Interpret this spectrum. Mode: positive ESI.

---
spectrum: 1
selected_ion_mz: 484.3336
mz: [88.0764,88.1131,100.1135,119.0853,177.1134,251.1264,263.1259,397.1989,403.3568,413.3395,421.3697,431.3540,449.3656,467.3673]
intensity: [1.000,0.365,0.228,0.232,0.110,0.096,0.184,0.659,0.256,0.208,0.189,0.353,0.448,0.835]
Small ions: 119.0853 C9H11+, 88.1131 C5H14N+, 88.0764 C4H10NO+. Formula: undetermined. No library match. Retention time: 1.2 min.

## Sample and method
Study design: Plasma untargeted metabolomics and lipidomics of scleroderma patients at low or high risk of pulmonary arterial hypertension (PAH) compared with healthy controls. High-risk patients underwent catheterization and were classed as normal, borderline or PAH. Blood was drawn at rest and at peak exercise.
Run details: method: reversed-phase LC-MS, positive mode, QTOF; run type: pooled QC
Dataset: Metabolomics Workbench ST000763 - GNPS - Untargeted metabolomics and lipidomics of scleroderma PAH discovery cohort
